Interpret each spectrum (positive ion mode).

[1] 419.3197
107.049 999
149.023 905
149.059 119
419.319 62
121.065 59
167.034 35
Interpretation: Small ions: 121.065 C8H9O+, 107.049 C7H7O+. Tentative formulas, best first: C23H47O4S+ 0.34. Eluted at 13.6 min.

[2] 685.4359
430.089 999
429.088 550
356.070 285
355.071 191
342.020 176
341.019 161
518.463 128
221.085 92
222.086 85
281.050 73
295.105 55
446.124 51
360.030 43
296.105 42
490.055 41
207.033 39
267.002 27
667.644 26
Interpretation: Reads as siloxane background ion. (p = 0.95). Eluted at 13.7 min.

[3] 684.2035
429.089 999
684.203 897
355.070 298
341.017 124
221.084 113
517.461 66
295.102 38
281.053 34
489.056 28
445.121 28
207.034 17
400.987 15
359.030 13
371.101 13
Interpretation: Reads as siloxane background ion. (p = 0.95). Eluted at 13.6 min.

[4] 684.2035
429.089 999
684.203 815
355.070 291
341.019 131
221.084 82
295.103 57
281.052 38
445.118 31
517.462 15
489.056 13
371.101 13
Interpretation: Reads as siloxane background ion. (p = 0.95). Eluted at 13.6 min.

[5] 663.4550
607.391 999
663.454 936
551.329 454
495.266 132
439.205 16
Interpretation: Likely Tris(2,4-di-tert-butylphenyl)phosphate, CC(C)(C)c1ccc(OP(=O)(Oc2ccc(C(C)(C)C)cc2C(C)(C)C)Oc2ccc(C(C)(C)C)cc2C(C)(C)C)c(C(C)(C)C)c1 (C42H63O4P, [M+H]+). Likely class: Organic phosphoric acids and derivatives. (p = 0.78). Eluted at 13.6 min.
Chance of each structure for C42H63O4P [M+H]+: 0.78 Tris(2,4-di-tert-butylphenyl)phosphate, CC(C)(C)c1ccc(OP(=O)(Oc2ccc(C(C)(C)C)cc2C(C)(C)C)Oc2ccc(C(C)(C)C)cc2C(C)(C)C)c(C(C)(C)C)c1; 0.22 not listed
Fragment ions: 663.454 C42H64O4P+ precursor; 607.391 C38H56O4P+ (C4H8 lost); 551.329 C34H48O4P+; 495.266 C30H40O4P+

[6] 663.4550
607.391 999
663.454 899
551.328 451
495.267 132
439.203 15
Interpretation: Likely Tris(2,4-di-tert-butylphenyl)phosphate, CC(C)(C)c1ccc(OP(=O)(Oc2ccc(C(C)(C)C)cc2C(C)(C)C)Oc2ccc(C(C)(C)C)cc2C(C)(C)C)c(C(C)(C)C)c1 (C42H63O4P, [M+H]+). (p = 0.78). Eluted at 13.5 min.
Chance of each structure for C42H63O4P [M+H]+: 0.78 Tris(2,4-di-tert-butylphenyl)phosphate, CC(C)(C)c1ccc(OP(=O)(Oc2ccc(C(C)(C)C)cc2C(C)(C)C)Oc2ccc(C(C)(C)C)cc2C(C)(C)C)c(C(C)(C)C)c1; 0.22 not listed
Fragment ions: 663.454 C42H64O4P+ precursor; 607.391 C38H56O4P+ (C4H8 lost); 551.328 C34H48O4P+; 495.267 C30H40O4P+

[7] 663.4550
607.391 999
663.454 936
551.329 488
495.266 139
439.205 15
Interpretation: Likely Tris(2,4-di-tert-butylphenyl)phosphate, CC(C)(C)c1ccc(OP(=O)(Oc2ccc(C(C)(C)C)cc2C(C)(C)C)Oc2ccc(C(C)(C)C)cc2C(C)(C)C)c(C(C)(C)C)c1 (C42H63O4P, [M+H]+). Likely class: Organic phosphoric acids and derivatives. (p = 0.78). Eluted at 13.6 min.
Chance of each structure for C42H63O4P [M+H]+: 0.78 Tris(2,4-di-tert-butylphenyl)phosphate, CC(C)(C)c1ccc(OP(=O)(Oc2ccc(C(C)(C)C)cc2C(C)(C)C)Oc2ccc(C(C)(C)C)cc2C(C)(C)C)c(C(C)(C)C)c1; 0.22 not listed
Fragment ions: 663.454 C42H64O4P+ precursor; 607.391 C38H56O4P+ (C4H8 lost); 551.329 C34H48O4P+; 495.266 C30H40O4P+

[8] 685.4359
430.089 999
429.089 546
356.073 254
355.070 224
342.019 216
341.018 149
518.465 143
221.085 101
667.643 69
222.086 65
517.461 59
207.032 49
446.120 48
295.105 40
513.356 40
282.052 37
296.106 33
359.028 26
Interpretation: Reads as siloxane background ion. (p = 0.95). Eluted at 13.7 min.

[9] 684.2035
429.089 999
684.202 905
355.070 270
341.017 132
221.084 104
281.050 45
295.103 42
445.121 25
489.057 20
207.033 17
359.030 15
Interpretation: Reads as siloxane background ion. (p = 0.95). Eluted at 13.6 min.

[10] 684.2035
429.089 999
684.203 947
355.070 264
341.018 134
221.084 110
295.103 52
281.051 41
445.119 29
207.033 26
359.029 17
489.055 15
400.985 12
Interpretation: Reads as siloxane background ion. (p = 0.95). Eluted at 13.5 min.

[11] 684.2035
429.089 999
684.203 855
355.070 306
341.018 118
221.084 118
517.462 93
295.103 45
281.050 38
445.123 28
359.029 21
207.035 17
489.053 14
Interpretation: Reads as siloxane background ion. (p = 0.95). Eluted at 13.7 min.

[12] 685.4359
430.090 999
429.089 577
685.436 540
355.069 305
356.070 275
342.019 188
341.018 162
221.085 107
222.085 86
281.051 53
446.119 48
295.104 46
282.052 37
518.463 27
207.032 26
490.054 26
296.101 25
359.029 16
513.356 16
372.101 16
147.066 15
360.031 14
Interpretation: Reads as siloxane background ion. (p = 0.95). Eluted at 13.5 min.

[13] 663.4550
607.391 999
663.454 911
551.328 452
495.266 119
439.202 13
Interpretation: Likely Tris(2,4-di-tert-butylphenyl)phosphate, CC(C)(C)c1ccc(OP(=O)(Oc2ccc(C(C)(C)C)cc2C(C)(C)C)Oc2ccc(C(C)(C)C)cc2C(C)(C)C)c(C(C)(C)C)c1 (C42H63O4P, [M+H]+). Likely class: Organic phosphoric acids and derivatives. (p = 0.78). Eluted at 13.6 min.
Chance of each structure for C42H63O4P [M+H]+: 0.78 Tris(2,4-di-tert-butylphenyl)phosphate, CC(C)(C)c1ccc(OP(=O)(Oc2ccc(C(C)(C)C)cc2C(C)(C)C)Oc2ccc(C(C)(C)C)cc2C(C)(C)C)c(C(C)(C)C)c1; 0.22 not listed
Fragment ions: 663.454 C42H64O4P+ precursor; 607.391 C38H56O4P+ (C4H8 lost); 551.328 C34H48O4P+; 495.266 C30H40O4P+

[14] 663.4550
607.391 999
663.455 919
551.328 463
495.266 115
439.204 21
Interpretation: Likely Tris(2,4-di-tert-butylphenyl)phosphate, CC(C)(C)c1ccc(OP(=O)(Oc2ccc(C(C)(C)C)cc2C(C)(C)C)Oc2ccc(C(C)(C)C)cc2C(C)(C)C)c(C(C)(C)C)c1 (C42H63O4P, [M+H]+). (p = 0.78). Eluted at 13.7 min.
Chance of each structure for C42H63O4P [M+H]+: 0.78 Tris(2,4-di-tert-butylphenyl)phosphate, CC(C)(C)c1ccc(OP(=O)(Oc2ccc(C(C)(C)C)cc2C(C)(C)C)Oc2ccc(C(C)(C)C)cc2C(C)(C)C)c(C(C)(C)C)c1; 0.22 not listed
Fragment ions: 663.455 C42H64O4P+ precursor; 607.391 C38H56O4P+ (C4H8 lost); 551.328 C34H48O4P+; 495.266 C30H40O4P+

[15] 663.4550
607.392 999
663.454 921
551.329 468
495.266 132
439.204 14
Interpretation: Likely Tris(2,4-di-tert-butylphenyl)phosphate, CC(C)(C)c1ccc(OP(=O)(Oc2ccc(C(C)(C)C)cc2C(C)(C)C)Oc2ccc(C(C)(C)C)cc2C(C)(C)C)c(C(C)(C)C)c1 (C42H63O4P, [M+H]+). (p = 0.78). Eluted at 13.7 min.
Chance of each structure for C42H63O4P [M+H]+: 0.78 Tris(2,4-di-tert-butylphenyl)phosphate, CC(C)(C)c1ccc(OP(=O)(Oc2ccc(C(C)(C)C)cc2C(C)(C)C)Oc2ccc(C(C)(C)C)cc2C(C)(C)C)c(C(C)(C)C)c1; 0.22 not listed
Fragment ions: 663.454 C42H64O4P+ precursor; 607.392 C38H56O4P+ (C4H8 lost); 551.329 C34H48O4P+; 495.266 C30H40O4P+

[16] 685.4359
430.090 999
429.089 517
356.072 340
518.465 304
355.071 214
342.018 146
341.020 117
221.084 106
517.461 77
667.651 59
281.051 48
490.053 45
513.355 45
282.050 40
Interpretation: Reads as siloxane background ion. (p = 0.95). Eluted at 13.7 min.

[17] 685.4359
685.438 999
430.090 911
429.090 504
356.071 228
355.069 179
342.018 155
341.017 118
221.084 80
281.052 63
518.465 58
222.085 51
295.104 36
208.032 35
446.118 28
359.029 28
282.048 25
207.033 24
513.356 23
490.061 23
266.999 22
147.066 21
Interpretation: Reads as siloxane background ion. (p = 0.95). Eluted at 13.6 min.

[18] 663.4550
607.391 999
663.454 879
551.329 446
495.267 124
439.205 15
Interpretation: Likely Tris(2,4-di-tert-butylphenyl)phosphate, CC(C)(C)c1ccc(OP(=O)(Oc2ccc(C(C)(C)C)cc2C(C)(C)C)Oc2ccc(C(C)(C)C)cc2C(C)(C)C)c(C(C)(C)C)c1 (C42H63O4P, [M+H]+). (p = 0.78). Eluted at 13.7 min.
Chance of each structure for C42H63O4P [M+H]+: 0.78 Tris(2,4-di-tert-butylphenyl)phosphate, CC(C)(C)c1ccc(OP(=O)(Oc2ccc(C(C)(C)C)cc2C(C)(C)C)Oc2ccc(C(C)(C)C)cc2C(C)(C)C)c(C(C)(C)C)c1; 0.22 not listed
Fragment ions: 663.454 C42H64O4P+ precursor; 607.391 C38H56O4P+ (C4H8 lost); 551.329 C34H48O4P+; 495.267 C30H40O4P+

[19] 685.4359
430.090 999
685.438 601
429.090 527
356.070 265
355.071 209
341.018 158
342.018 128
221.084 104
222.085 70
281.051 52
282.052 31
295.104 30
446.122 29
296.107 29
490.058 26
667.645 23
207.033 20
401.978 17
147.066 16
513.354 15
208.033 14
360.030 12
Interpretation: Reads as siloxane background ion. (p = 0.95). Eluted at 13.6 min.

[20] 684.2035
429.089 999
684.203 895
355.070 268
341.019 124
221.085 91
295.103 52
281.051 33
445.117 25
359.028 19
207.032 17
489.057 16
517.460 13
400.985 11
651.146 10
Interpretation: Reads as siloxane background ion. (p = 0.95). Eluted at 13.6 min.

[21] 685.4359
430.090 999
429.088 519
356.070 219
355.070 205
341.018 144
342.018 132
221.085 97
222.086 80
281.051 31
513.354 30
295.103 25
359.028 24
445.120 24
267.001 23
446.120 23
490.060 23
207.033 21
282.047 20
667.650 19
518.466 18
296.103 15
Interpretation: Reads as siloxane background ion. (p = 0.95). Eluted at 13.6 min.

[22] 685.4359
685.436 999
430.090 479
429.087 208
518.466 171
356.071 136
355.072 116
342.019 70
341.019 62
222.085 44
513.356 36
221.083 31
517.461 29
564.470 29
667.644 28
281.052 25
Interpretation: Reads as siloxane background ion. (p = 0.95). Eluted at 13.7 min.

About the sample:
MS platform: Shimadzu 9030 QTOF mass spectrometer
Preparation in this study: Agar extracted with ethyl acetate, dissolved in MeOH; Shimadzu Nexera UPLC with HSS C18 column, 0.1% formic acid water/acetonitrile gradient, Shimadzu 9030 QTOF, ESI positive, data-dependent MS/MS.
Run type: medium control
Medium: minimal medium agar with 1% glycerol, 0.5% mannitol, 25 mM TES
Time: 5 days
Study: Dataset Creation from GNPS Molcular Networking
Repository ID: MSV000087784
